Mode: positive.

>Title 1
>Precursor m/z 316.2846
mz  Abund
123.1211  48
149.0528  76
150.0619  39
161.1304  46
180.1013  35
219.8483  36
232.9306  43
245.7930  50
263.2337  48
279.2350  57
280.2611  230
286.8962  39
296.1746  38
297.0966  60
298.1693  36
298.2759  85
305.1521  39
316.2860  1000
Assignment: The ion is C18H38NO3+. RT = 296 s

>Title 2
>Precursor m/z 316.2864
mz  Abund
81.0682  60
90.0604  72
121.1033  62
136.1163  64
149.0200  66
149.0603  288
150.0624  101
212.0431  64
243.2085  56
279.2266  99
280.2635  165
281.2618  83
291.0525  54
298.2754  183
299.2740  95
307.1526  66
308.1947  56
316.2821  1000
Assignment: Ion formula probably C18H38NO3+. RT = 298 s

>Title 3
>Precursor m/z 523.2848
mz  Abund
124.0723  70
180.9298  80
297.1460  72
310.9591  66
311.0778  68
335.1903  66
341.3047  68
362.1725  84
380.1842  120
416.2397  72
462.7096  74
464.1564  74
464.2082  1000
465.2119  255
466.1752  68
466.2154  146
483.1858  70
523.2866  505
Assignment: Losses from the precursor: C3H9N to 464.2082. RT = 299 s

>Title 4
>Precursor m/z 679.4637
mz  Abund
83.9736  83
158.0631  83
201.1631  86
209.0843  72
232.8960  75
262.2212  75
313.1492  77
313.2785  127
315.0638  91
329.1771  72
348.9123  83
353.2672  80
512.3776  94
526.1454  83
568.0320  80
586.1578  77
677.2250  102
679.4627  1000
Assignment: Ion formula probably C33H68NaO12+. Another ion of the same compound would help confirm this. RT = 307 s

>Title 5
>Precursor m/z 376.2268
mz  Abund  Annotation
105.0324  680  C7H5O+
129.0747  44
130.0738  50
145.0650  66  C10H9O+
172.0905  50
173.0974  566  C12H13O+
174.0982  78
185.0987  82
199.1140  166
200.1160  49
227.1418  55  C16H19O+
255.1736  155  C18H23O+
256.1770  142
280.1334  81  C18H18NO2+ (C7H12 lost)
294.1489  1000  C19H20NO2+ (C6H10 lost)
295.1521  160
320.1681  285
376.2247  89  C25H30NO2+ precursor
Assignment: Ion formula probably C25H30NO2+. Confidence 0.89. RT = 309 s

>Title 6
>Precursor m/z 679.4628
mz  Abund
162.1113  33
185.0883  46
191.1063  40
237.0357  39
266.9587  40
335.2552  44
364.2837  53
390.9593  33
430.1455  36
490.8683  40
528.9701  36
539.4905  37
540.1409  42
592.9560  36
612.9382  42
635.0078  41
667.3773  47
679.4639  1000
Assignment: Ion formula probably C33H68NaO12+. Another ion of the same compound would help confirm this. RT = 309 s

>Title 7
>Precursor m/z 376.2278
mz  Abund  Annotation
93.0706  53  C7H9+
105.0182  65
105.0358  164
131.0854  52  C10H11+
142.0972  73
173.0954  329  C12H13O+
199.1082  81
255.1716  158
280.1862  52
294.1483  1000  C19H20NO2+ (C6H10 lost)
295.1525  155
320.1682  231
321.1721  76
332.2380  59  C24H30N+ (CO2 lost)
357.2753  347
358.2812  262
368.2195  53
376.2276  172  C25H30NO2+ precursor
Assignment: Ion C25H30NO2+, likely [M+H]+ of C25H29NO2; structure open. Confidence 0.76. RT = 310 s

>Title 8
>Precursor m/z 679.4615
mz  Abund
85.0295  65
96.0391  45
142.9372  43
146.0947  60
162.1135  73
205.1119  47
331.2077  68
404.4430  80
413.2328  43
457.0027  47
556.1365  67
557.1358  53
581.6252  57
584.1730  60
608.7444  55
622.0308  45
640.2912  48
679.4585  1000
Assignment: Ion formula probably C33H68NaO12+. Another ion of the same compound would help confirm this. RT = 310 s

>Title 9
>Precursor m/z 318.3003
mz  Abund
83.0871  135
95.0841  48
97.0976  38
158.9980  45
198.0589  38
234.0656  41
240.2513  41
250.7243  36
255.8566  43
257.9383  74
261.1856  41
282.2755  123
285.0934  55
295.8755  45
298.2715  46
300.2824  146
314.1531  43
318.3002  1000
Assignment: Ion formula probably C18H40NO3+. RT = 315 s

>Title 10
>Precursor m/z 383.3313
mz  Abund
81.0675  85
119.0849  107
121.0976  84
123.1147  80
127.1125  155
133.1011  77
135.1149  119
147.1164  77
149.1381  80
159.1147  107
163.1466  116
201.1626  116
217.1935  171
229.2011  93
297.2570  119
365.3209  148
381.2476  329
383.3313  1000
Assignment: The ion is C27H43O+. RT = 317 s

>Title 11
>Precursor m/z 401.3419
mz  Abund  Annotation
81.0696  41  C6H9+
95.0854  58  C7H11+
109.0996  47
119.0863  59  C9H11+
121.1026  52
123.1168  44  C9H15+
127.1113  222  C8H15O+
133.1001  49  C10H13+
135.1165  51  C10H15+
147.1141  58
161.1339  43  C12H17+
189.1626  56  C14H21+
215.1792  74  C16H23+
365.3198  212  C27H41+ (2 H2O lost)
366.3274  59
383.3316  1000  C27H43O+ (H2O lost)
384.3345  281
401.3435  163  C27H45O2+ precursor
Assignment: Tentatively 24-oxocholesterol (LMST01010133), CC(C)C(=O)CCC(C)C1CCC2C3CC=C4CC(O)CCC4(C)C3CCC12C or a related isomer (C27H44O2, [M+H]+). Confidence 0.57. RT = 317 s.
Candidates for C27H44O2 [M+H]+, with the chance of each: 26% 24-oxocholesterol (LMST01010133), CC(C)C(=O)CCC(C)C1CCC2C3CC=C4CC(O)CCC4(C)C3CCC12C; 74% other

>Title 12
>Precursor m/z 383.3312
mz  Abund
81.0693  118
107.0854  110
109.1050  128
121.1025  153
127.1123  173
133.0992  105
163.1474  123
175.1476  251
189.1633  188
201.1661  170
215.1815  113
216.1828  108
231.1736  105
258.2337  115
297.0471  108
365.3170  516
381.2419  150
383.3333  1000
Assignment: The ion is C27H43O+. RT = 317 s

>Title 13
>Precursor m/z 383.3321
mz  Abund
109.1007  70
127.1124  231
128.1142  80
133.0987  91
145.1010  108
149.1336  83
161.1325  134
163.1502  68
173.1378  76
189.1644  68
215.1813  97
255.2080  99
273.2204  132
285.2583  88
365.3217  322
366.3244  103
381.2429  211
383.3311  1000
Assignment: The ion is C27H43O+. RT = 318 s

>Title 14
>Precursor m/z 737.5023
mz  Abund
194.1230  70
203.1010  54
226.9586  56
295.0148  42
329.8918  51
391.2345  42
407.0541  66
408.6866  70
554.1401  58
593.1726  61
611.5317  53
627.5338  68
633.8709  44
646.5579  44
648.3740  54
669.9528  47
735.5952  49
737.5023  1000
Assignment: Ion formula probably C36H74NaO13+. Another ion of the same compound would help confirm this. RT = 324 s

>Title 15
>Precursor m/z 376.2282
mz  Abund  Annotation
105.0346  147  C7H5O+
159.0750  75
171.0815  106  C12H11O+
173.0963  674  C12H13O+
199.1113  377  C14H15O+
255.1741  193  C18H23O+
284.1253  71
293.2686  71
294.1026  69
294.1496  1000  C19H20NO2+ (C6H10 lost)
295.1506  238
317.2045  73
320.1591  318
321.1702  139
331.2146  75
362.6775  73
374.2999  77
376.2292  112  C25H30NO2+ precursor
Assignment: Ion formula probably C25H30NO2+. Confidence 0.79. RT = 325 s

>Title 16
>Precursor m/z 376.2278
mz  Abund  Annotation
105.0346  439  C7H5O+
109.1010  156  C8H13+
149.0573  115
158.0791  118
173.0964  414  C12H13O+
200.1122  146
227.1394  97
259.1010  103
280.1353  109  C18H18NO2+ (C7H12 lost)
294.1091  165
294.1503  1000  C19H20NO2+ (C6H10 lost)
295.1567  296
311.0264  143
320.1593  122
331.1896  97
331.2171  125
368.7137  143
374.4254  156
Assignment: Ion formula probably C25H30NO2+. Confidence 0.61. RT = 326 s

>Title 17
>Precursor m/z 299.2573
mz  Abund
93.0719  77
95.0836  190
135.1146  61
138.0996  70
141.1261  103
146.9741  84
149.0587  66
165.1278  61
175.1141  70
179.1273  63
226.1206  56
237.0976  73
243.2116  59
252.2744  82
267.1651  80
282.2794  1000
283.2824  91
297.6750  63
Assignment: The ion is C18H35O3+. This scan alone may not settle the call. Some main peaks are unassigned, so the spectrum may be mixed. RT = 328 s

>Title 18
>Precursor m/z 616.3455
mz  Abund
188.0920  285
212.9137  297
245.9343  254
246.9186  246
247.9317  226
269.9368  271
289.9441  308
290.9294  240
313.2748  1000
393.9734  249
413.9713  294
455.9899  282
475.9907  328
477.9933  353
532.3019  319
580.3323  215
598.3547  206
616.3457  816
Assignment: Ion formula probably C27H55NO12P+. Some main peaks are unassigned, so the spectrum may be mixed. RT = 340 s

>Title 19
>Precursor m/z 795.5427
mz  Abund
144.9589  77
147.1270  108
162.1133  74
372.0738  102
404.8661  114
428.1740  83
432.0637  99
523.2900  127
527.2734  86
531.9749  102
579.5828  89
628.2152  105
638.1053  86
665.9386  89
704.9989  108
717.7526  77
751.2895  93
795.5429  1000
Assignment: Ion formula probably C39H80NaO14+. Another ion of the same compound would help confirm this. RT = 340 s

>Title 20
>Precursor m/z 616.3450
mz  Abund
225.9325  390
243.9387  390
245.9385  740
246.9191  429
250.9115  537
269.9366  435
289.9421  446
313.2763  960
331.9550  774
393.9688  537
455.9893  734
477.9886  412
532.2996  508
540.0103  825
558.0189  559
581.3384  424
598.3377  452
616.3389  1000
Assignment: Losses from the precursor: H2O to 598.3377. RT = 341 s

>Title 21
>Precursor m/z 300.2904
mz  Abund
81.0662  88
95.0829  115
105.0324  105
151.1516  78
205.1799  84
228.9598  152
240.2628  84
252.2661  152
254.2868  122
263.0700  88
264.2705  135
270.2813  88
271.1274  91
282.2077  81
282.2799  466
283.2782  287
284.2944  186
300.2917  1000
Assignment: The ion is C18H38NO2+. RT = 341 s

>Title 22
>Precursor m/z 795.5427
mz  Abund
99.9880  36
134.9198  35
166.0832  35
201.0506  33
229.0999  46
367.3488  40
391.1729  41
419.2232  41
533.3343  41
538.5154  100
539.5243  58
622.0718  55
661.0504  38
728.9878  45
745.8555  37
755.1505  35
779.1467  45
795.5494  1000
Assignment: Ion formula probably C39H80NaO14+. Another ion of the same compound would help confirm this. RT = 342 s

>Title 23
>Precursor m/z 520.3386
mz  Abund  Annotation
86.0979  96
146.0959  99  C10H12N+
166.0589  109
184.0728  1000  C5H15NO4P+
185.0751  129
209.0477  83
221.1804  86
367.0635  96
386.2764  83
448.0461  96
461.1975  86
476.4931  116
508.2437  89
514.2619  116
517.2917  132
518.3054  142
518.3419  86
520.3385  350  C26H51NO7P+ precursor
Assignment: A weak lead: LPC 18:2, C26H50NO7P, [M+H]+. Confidence 0.58. RT = 342 s

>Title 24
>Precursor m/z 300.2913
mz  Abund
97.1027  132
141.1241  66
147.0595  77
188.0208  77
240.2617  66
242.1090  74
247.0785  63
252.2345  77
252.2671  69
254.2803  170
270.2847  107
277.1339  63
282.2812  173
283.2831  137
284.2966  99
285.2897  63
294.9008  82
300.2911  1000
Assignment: The ion is C18H38NO2+. RT = 344 s

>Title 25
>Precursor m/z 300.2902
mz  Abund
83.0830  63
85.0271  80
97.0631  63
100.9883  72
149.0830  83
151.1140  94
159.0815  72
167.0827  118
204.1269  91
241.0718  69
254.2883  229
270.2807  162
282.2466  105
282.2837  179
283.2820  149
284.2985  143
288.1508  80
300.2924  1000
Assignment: The ion is C18H38NO2+. RT = 350 s

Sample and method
Organism: Homo sapiens
Acquired on: impact
This injection: time: day 24; material: feces; method: C18 reverse phase, ESI positive, Maxis Impact HD; extract: ethanol-water (9:1); clinical group: healthy
Study: Malawi Legume Study
